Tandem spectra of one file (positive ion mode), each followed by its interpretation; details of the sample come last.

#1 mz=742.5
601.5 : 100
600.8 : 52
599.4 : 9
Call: Ion formula probably C41H77NO8P+. This scan alone may not settle the call. tR 40.2 min. Collision energy 35.

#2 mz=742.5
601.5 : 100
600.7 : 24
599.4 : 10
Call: Ion formula probably C41H77NO8P+. This scan alone may not settle the call. tR 40.2 min. Collision energy 35.

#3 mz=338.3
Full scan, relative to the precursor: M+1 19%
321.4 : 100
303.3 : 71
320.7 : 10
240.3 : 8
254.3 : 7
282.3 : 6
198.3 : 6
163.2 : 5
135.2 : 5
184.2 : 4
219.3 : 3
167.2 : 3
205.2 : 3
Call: The ion is C22H44NO+. This scan alone may not settle the call. tR 41.1 min. Collision energy 35.

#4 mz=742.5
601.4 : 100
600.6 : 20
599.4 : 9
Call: Ion formula probably C41H77NO8P+. This scan alone may not settle the call. tR 41.2 min. Collision energy 35.

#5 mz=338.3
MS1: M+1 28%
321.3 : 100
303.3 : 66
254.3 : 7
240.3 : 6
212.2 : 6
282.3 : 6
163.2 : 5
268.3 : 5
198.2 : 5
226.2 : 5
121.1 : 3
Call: The ion is C22H44NO+. This scan alone may not settle the call. tR 41.0 min. Collision energy 35.

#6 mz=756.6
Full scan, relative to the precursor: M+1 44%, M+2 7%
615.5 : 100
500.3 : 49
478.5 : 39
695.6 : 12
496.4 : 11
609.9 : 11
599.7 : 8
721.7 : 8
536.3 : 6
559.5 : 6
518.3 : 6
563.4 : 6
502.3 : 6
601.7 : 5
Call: Ion formula probably C42H79NO8P+. This scan alone may not settle the call. tR 40.8 min. Collision energy 35.

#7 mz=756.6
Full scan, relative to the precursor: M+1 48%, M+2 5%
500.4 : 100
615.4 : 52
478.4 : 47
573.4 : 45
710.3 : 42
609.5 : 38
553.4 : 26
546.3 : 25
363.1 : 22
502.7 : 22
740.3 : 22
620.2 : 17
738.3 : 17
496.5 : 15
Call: Ion formula probably C42H79NO8P+. This scan alone may not settle the call. tR 40.9 min. Collision energy 35.

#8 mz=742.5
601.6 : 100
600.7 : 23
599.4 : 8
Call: Ion formula probably C41H77NO8P+. This scan alone may not settle the call. tR 40.3 min. Collision energy 35.

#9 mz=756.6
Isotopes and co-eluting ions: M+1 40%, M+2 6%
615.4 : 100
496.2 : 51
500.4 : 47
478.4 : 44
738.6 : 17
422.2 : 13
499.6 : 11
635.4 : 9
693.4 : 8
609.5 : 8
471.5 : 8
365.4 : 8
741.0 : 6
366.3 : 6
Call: Ion formula probably C42H79NO8P+. This scan alone may not settle the call. tR 41.2 min. Collision energy 35.

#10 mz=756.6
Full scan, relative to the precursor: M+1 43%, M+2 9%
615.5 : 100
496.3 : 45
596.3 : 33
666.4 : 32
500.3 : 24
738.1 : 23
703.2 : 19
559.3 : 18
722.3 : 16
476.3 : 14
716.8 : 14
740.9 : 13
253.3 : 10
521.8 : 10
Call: Ion formula probably C42H79NO8P+. tR 40.6 min. Collision energy 35.

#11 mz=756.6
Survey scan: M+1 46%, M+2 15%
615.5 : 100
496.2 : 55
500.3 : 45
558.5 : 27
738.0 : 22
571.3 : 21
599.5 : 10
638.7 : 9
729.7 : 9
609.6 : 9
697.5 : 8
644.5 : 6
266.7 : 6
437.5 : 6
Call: Ion formula probably C42H79NO8P+. This scan alone may not settle the call. tR 41.1 min. Collision energy 35.

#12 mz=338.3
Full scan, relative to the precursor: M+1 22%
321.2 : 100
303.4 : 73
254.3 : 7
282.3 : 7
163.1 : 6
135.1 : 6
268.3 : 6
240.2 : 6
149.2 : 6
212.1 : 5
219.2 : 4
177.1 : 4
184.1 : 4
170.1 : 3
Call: Ion formula probably C22H44NO+. This scan alone may not settle the call. tR 41.0 min. Collision energy 35.

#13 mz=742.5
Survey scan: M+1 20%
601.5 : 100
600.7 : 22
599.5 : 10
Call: Ion formula probably C41H77NO8P+. This scan alone may not settle the call. tR 41.2 min. Collision energy 35.

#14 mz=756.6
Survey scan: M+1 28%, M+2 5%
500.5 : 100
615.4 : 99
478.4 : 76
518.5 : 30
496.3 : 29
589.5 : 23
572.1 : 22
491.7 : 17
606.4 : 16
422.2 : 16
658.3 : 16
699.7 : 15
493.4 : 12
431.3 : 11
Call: Ion formula probably C42H79NO8P+. This scan alone may not settle the call. tR 40.9 min. Collision energy 35.

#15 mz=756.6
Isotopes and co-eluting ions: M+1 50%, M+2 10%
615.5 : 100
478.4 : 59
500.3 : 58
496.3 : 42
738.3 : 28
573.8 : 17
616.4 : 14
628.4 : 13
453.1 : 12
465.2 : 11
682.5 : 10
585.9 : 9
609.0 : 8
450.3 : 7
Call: Ion formula probably C42H79NO8P+. This scan alone may not settle the call. tR 41.1 min. Collision energy 35.

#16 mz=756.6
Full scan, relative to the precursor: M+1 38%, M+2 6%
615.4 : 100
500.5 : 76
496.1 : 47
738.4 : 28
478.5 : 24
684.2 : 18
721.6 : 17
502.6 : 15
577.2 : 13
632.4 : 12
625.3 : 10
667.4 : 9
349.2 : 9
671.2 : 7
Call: Ion formula probably C42H79NO8P+. This scan alone may not settle the call. tR 40.9 min. Collision energy 35.

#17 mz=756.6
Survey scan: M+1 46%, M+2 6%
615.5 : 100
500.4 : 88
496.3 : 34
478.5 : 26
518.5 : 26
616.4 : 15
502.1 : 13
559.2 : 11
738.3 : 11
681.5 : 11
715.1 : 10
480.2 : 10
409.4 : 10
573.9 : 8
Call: Ion formula probably C42H79NO8P+. tR 41.0 min. Collision energy 35.

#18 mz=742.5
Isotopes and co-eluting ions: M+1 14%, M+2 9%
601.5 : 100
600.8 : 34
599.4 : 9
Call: Ion formula probably C41H77NO8P+. This scan alone may not settle the call. tR 40.2 min. Collision energy 35.

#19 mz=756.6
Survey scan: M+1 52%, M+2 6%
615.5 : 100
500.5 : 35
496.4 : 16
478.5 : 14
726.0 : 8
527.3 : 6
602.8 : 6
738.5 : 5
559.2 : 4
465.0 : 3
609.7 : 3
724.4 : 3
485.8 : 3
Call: Ion formula probably C42H79NO8P+. This scan alone may not settle the call. tR 41.0 min. Collision energy 35.

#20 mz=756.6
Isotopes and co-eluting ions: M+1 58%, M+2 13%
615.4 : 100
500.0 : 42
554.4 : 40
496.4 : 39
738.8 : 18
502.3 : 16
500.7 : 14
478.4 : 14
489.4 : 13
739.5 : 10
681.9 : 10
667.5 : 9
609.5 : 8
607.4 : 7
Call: Ion formula probably C42H79NO8P+. This scan alone may not settle the call. tR 41.1 min. Collision energy 35.

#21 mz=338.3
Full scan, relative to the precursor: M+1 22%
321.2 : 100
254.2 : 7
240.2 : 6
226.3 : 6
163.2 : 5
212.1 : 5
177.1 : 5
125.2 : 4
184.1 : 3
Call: Ion formula probably C22H44NO+. This scan alone may not settle the call. tR 41.0 min. Collision energy 35.

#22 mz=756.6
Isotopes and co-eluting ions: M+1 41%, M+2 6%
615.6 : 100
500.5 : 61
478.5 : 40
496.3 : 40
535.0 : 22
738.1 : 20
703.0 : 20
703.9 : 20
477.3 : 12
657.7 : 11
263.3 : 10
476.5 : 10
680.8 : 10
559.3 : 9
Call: Ion formula probably C42H79NO8P+. This scan alone may not settle the call. tR 41.2 min. Collision energy 35.

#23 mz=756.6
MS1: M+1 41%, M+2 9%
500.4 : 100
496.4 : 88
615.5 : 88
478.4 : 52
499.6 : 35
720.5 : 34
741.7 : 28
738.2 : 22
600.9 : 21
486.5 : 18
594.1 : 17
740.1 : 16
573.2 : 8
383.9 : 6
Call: Ion formula probably C42H79NO8P+. This scan alone may not settle the call. tR 41.0 min. Collision energy 35.

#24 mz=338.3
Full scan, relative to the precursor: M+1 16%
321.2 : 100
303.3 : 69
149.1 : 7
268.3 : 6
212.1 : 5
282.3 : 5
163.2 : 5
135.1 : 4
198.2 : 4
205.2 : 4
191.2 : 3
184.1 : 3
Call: Ion formula probably C22H44NO+. This scan alone may not settle the call. tR 41.1 min. Collision energy 35.

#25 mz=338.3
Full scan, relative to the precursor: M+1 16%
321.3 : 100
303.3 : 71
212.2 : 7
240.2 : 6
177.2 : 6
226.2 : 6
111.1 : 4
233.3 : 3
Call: The ion is C22H44NO+. This scan alone may not settle the call. tR 41.2 min. Collision energy 35.

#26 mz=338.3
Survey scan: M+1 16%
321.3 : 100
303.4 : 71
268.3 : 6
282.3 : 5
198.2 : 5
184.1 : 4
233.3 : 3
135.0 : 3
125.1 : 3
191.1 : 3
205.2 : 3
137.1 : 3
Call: The ion is C22H44NO+. This scan alone may not settle the call. tR 41.1 min. Collision energy 35.

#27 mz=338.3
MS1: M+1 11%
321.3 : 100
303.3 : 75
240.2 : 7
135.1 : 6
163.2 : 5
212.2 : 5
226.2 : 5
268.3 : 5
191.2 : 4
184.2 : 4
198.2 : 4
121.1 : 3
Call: The ion is C22H44NO+. This scan alone may not settle the call. tR 41.1 min. Collision energy 35.

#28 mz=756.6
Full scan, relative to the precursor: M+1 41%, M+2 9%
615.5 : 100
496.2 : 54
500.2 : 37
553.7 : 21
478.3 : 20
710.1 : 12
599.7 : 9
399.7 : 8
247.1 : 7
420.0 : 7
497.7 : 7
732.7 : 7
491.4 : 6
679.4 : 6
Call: Ion formula probably C42H79NO8P+. This scan alone may not settle the call. tR 41.0 min. Collision energy 35.

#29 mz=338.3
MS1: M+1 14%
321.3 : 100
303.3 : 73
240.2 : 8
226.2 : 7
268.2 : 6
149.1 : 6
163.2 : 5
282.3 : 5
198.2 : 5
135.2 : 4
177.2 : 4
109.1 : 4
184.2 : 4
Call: Ion formula probably C22H44NO+. This scan alone may not settle the call. tR 40.9 min. Collision energy 35.

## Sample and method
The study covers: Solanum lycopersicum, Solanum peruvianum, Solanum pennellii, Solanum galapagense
Instrument: LTQ-FT (Thermo Fisher Scientific)
Sample: organism: Solanum peruvianum; tissue: fruit; cultivar: LA0372
Study: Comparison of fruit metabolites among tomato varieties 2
